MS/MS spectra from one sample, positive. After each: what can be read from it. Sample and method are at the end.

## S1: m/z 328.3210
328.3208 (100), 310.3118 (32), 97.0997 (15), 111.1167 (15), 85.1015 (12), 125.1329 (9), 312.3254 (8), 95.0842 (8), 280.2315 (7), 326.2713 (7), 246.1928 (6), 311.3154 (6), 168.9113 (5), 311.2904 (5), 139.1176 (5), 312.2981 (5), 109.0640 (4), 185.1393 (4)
The ion is C20H42NO2+. Elutes at 7.4 min.

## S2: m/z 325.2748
279.2314 (100, C18H31O2+), 261.2210 (32, C18H29O+), 95.0842 (28), 81.0713 (21), 280.2316 (18), 325.2769 (15, C20H37O3+ precursor), 109.1029 (14), 107.0844 (13), 189.1643 (13), 149.1330 (13, C11H17+), 151.1104 (12), 167.1408 (12), 121.1007 (12, C9H13+), 125.0966 (10, C8H13O+), 96.0887 (9), 137.1344 (8), 277.2350 (8), 83.0863 (7, C6H11+)
Ion formula probably C20H37O3+. Elutes at 7.4 min.

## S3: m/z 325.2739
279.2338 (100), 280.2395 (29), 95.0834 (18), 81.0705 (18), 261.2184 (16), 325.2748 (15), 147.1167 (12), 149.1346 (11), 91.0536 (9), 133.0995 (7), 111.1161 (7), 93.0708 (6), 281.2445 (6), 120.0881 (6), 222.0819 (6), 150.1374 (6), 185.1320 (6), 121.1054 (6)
Likely formula C20H36O3 ([M+H]+, ion C20H37O3+). Elutes at 7.4 min.

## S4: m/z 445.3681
427.3578 (100, C29H47O2+), 165.0912 (93, C10H13O2+), 149.0965 (83, C10H13O+), 428.3628 (25), 205.1229 (15, C13H17O2+), 166.0943 (13), 177.0927 (11), 150.0991 (10), 203.1065 (8, C13H15O2+), 191.1062 (6, C12H15O2+), 443.3575 (6), 219.1371 (6), 163.1128 (5, C11H15O+), 97.1003 (5), 231.1412 (5), 83.0858 (4, C6H11+), 345.2787 (4, C23H37O2+), 429.3631 (4)
Likely formula C29H48O3 ([M+H]+, ion C29H49O3+). Elutes at 7.4 min.
Structure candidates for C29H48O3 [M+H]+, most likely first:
  0.04 Cc1c(C)c2c(c(C)c1O)CC(=O)C(C)(CCCC(C)CCCC(C)CCCC(C)C)O2
  0.03 Cc1c(C)c2c(c(C)c1O)CCC(C)(CCCC(C)CCCC(C)CCCC(C)C=O)O2 (in silico)
  0.03 Cc1c(C)c2c(c(C)c1O)CCC(C)(CCCC(C)CCCC(C)CCCC1(C)CO1)O2 (in silico)
  0.90 other

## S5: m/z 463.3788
427.3577 (100, C29H47O2+), 165.0915 (60, C10H13O2+), 428.3596 (34), 149.0972 (12, C10H13O+), 205.1227 (12, C13H17O2+), 166.0946 (10), 177.0911 (6, C11H13O2+), 191.1059 (6, C12H15O2+), 429.3659 (5), 163.1126 (5, C11H15O+), 219.1391 (4, C14H19O2+), 203.1083 (4), 445.3648 (4), 83.0861 (4), 231.1380 (4), 175.1122 (3), 189.1283 (3), 150.0992 (3)
Tentatively Cc1c(C)c2c(c(C)c1O)CCC(C)(CCCC(C)CCCC(C)(O)CCCC(C)(C)O)O2 or a related isomer (C29H50O4, [M+H]+). Elutes at 7.4 min.
Structure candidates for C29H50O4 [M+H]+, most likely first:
  0.37 Cc1c(C)c2c(c(C)c1O)CCC(C)(CCCC(C)CCCC(C)(O)CCCC(C)(C)O)O2
  0.10 CC1=C(C)C(=O)C(CCC(C)(O)CCCC(C)CCCC(C)CCCC(C)(C)O)=C(C)C1=O
  0.09 Cc1c(C)c2c(c(C)c1O)CCC(C)(CCCC(C)CC(O)CC(C)CCCC(C)(C)O)O2
  0.04 Cc1c(C)c2c(c(C)c1O)CC(O)C(C)(CCCC(C)CCCC(C)CCCC(C)CO)O2 (in silico)
  0.40 other

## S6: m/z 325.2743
279.2325 (100, C18H31O2+), 95.0859 (15, C7H11+), 109.1016 (14, C8H13+), 261.2233 (14), 325.2743 (13, C20H37O3+ precursor), 121.1022 (13, C9H13+), 88.0741 (12), 153.1264 (11), 81.0697 (10, C6H9+), 280.2413 (10), 83.0857 (9, C6H11+), 123.1175 (8, C9H15+), 149.1316 (7), 161.1353 (6), 262.2233 (6), 119.0840 (5), 97.0989 (5), 117.0048 (5)
Likely formula C20H36O3 ([M+H]+, ion C20H37O3+). Elutes at 7.4 min.

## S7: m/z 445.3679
427.3568 (100, C29H47O2+), 165.0915 (88, C10H13O2+), 428.3602 (29), 149.0951 (21), 205.1226 (16, C13H17O2+), 166.0954 (10), 83.0859 (9, C6H11+), 97.1013 (9, C7H13+), 231.1368 (8), 345.2815 (7), 191.1045 (7), 443.3482 (5), 429.3655 (5), 179.1062 (5, C11H15O2+), 219.1360 (5), 177.0900 (4), 163.1116 (4), 216.1158 (4)
Likely formula C29H48O3 ([M+H]+, ion C29H49O3+). Elutes at 7.4 min.
Structure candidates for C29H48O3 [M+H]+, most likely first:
  0.04 Cc1c(C)c2c(c(C)c1O)CC(=O)C(C)(CCCC(C)CCCC(C)CCCC(C)C)O2
  0.03 Cc1c(C)c2c(c(C)c1O)CCC(C)(CCCC(C)CCCC(C)CCCC(C)C=O)O2 (in silico)
  0.03 Cc1c(C)c2c(c(C)c1O)CCC(C)(CCCC(C)CCCC(C)CCCC1(C)CO1)O2 (in silico)
  0.90 other

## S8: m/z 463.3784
427.3575 (100, C29H47O2+), 165.0912 (64, C10H13O2+), 428.3610 (30), 205.1222 (11, C13H17O2+), 149.0948 (8), 177.0912 (6, C11H13O2+), 166.0948 (6), 429.3648 (6), 191.1078 (5, C12H15O2+), 231.1381 (5, C15H19O2+), 203.1068 (4, C13H15O2+), 219.1389 (4, C14H19O2+), 97.1024 (3), 445.3676 (3), 163.1127 (3), 175.1106 (3), 83.0868 (2), 233.1511 (2)
Tentatively Cc1c(C)c2c(c(C)c1O)CCC(C)(CCCC(C)CCCC(C)(O)CCCC(C)(C)O)O2 or a related isomer (C29H50O4, [M+H]+). Elutes at 7.4 min.
Structure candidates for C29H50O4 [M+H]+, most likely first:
  0.37 Cc1c(C)c2c(c(C)c1O)CCC(C)(CCCC(C)CCCC(C)(O)CCCC(C)(C)O)O2
  0.10 CC1=C(C)C(=O)C(CCC(C)(O)CCCC(C)CCCC(C)CCCC(C)(C)O)=C(C)C1=O
  0.09 Cc1c(C)c2c(c(C)c1O)CCC(C)(CCCC(C)CC(O)CC(C)CCCC(C)(C)O)O2
  0.04 Cc1c(C)c2c(c(C)c1O)CC(O)C(C)(CCCC(C)CCCC(C)CCCC(C)CO)O2 (in silico)
  0.40 other

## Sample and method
Organism: Homo sapiens
Instrument: maXis impact HD
Extract: 90% ethanol-water
Material: stool (fecal swab)
Method: reverse-phase C18 LC-MS, maXis Impact HD qTOF
Project: American Gut Phase 1 - Metabolomics
